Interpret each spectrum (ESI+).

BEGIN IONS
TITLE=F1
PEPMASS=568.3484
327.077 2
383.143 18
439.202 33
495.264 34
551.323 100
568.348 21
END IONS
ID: Likely formula C34H47O4P ([M+NH4]+, ion C34H51NO4P+). RT 5.7 min.

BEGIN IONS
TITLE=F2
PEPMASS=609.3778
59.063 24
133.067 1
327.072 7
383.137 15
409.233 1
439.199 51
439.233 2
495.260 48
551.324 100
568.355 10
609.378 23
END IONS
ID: Ion formula probably C36H54N2O4P+. This ion alone may not settle the call. RT 5.7 min.

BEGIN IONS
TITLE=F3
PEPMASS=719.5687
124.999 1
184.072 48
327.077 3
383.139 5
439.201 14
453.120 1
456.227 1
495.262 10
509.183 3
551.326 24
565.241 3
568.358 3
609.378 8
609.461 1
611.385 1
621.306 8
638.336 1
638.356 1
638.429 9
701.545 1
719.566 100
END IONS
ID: Ion formula probably C39H80N2O7P+. This scan alone may not settle the call. RT 5.7 min.

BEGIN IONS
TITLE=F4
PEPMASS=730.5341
184.073 28 C5H15NO4P+
551.328 1
719.566 5
727.571 13
730.534 100 precursor
END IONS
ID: Likely formula C40H76NO8P ([M+H]+, ion C40H77NO8P+). Confidence 0.87. RT 5.7 min.

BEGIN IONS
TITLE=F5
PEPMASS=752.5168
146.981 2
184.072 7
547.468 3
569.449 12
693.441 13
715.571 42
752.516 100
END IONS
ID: Ion formula probably C40H76NNaO8P+. RT 5.8 min.

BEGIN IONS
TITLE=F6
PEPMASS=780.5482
184.074 27 C5H15NO4P+
717.587 1
730.538 22 C40H77NO8P+ (loss of C4H2)
778.043 1
780.552 100 precursor
END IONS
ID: Likely formula C44H78NO8P ([M+H]+, ion C44H79NO8P+). Likely class: Glycerophospholipids. Confidence 0.81. RT 5.9 min.

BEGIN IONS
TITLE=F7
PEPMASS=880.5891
184.073 11 C5H15NO4P+
520.511 2
521.511 7
539.522 2
577.523 1
603.535 100 C39H71O4+
780.552 10
794.497 2
795.483 1
830.572 40 C41H85NO13P+ (loss of C4H2)
836.614 4
842.524 1
842.579 36 C42H85NO13P+ (loss of C3H2)
845.617 9
854.567 100
863.570 15 C45H84O13P+ (loss of NH3)
863.624 16
880.585 27 precursor
END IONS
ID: Ion formula probably C45H87NO13P+. This scan alone may not settle the call. Confidence 0.84. RT 5.9 min.

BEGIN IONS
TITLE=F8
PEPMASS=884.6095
184.074 2
520.510 2
521.511 6
539.521 2
603.534 99
780.550 5
802.529 1
830.571 14
842.578 15
845.618 10
854.566 41 C45H83NaO13+•
862.627 1
863.568 12
863.624 13
880.589 20
884.606 100 precursor
END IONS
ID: Tentatively the lipid Hex2Cer 34:1;O2 (C46H87NO13, [M+Na]+). This ion alone may not settle the call. Confidence 0.51. RT 5.9 min.

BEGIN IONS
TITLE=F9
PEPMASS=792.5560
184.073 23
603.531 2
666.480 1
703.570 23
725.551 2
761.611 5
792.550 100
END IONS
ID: Ion formula probably C45H79NO8P+. This scan alone may not settle the call. RT 6.0 min.

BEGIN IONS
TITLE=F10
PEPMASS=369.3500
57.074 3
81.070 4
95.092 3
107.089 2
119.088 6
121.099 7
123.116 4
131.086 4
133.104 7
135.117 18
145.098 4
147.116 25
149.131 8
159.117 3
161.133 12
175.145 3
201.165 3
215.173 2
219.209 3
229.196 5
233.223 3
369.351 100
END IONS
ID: Composition C27H45+; not identified further. This scan alone may not settle the call. RT 6.1 min.

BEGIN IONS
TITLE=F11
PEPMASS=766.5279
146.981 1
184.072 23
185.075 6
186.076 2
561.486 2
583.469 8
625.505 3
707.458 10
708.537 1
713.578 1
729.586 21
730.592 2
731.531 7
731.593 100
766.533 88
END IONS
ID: Ion formula probably C41H78NNaO8P+. This ion alone may not settle the call. RT 6.1 min.

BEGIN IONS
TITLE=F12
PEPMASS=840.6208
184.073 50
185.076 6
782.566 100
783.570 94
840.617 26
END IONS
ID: Ion formula probably C47H88N2O8P+. RT 6.1 min.

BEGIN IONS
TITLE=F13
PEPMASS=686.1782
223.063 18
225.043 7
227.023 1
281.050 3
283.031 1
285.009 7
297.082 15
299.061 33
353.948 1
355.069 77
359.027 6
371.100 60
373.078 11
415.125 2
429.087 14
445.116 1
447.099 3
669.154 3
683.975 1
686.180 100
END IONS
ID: Likely siloxane background ion. Confidence 0.95. RT 6.2 min.

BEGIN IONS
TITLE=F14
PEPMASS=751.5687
184.073 4
556.503 2
568.504 12
579.534 2
598.489 2
680.496 3 C37H72NNaO6P+ (loss of C4H9N)
692.496 22 C38H72NNaO6P+ (loss of C3H9N)
706.535 68
739.524 26
751.569 100 precursor
END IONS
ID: Likely formula C41H81N2O6P ([M+Na]+, ion C41H81N2NaO6P+). Confidence 0.80. RT 6.2 min.

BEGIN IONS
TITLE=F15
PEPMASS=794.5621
184.073 20 C5H15NO4P+
568.504 5
579.529 1
692.495 7 C44H69O4P+•
706.536 8
739.533 3
751.569 26
792.018 1
794.567 100 precursor
END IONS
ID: Composition C45H81NO8P+; not identified further. Confidence 0.92. RT 6.2 min.

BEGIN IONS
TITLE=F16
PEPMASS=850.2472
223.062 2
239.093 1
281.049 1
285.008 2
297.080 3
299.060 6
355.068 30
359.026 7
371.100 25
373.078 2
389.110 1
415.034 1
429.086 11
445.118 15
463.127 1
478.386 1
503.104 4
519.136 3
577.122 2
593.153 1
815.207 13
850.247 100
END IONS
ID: Likely siloxane background ion. Confidence 0.95. RT 6.2 min.

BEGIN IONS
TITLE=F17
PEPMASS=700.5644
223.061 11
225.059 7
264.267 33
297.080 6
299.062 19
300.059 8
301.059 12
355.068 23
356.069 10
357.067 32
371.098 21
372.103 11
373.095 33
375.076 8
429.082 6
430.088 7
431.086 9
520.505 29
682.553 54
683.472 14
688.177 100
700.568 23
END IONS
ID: Ion formula probably C40H78NO8+. This scan alone may not settle the call. RT 6.2 min.

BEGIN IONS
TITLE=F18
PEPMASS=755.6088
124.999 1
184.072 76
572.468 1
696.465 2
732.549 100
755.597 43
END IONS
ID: Ion formula probably C43H84N2O6P+. This scan alone may not settle the call. RT 6.3 min.

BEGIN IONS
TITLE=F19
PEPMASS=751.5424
184.072 19 C9H12O4+•
185.077 2
579.530 100
602.511 2
743.587 42
END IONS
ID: Likely formula C40H79O10P ([M+H]+, ion C40H80O10P+). Confidence 0.81. RT 6.3 min.

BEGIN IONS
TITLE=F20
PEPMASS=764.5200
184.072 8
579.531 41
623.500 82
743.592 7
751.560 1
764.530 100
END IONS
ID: Ion formula probably C43H75NO8P+. This scan alone may not settle the call. RT 6.3 min.

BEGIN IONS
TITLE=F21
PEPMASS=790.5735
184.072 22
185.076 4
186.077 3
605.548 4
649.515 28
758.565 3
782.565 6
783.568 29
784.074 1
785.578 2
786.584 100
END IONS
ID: Composition C46H81NO7P+; not identified further. Some main peaks are unassigned, so the spectrum may be mixed. RT 6.4 min.

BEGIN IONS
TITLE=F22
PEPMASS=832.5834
184.073 18 C5H15NO4P+
810.587 13
829.916 1
832.580 100 precursor
END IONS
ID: Likely formula C48H82NO8P ([M+H]+, ion C48H83NO8P+). Confidence 0.81. RT 6.5 min.

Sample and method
Study design: Human plasma lipidomics after dietary interventions: a saturated versus monounsaturated fat diet for 4 weeks, or overfeeding for 2 weeks. Runs are mostly individual plasma samples plus reference pooled samples.
Run details: run type: pooled QC
Title: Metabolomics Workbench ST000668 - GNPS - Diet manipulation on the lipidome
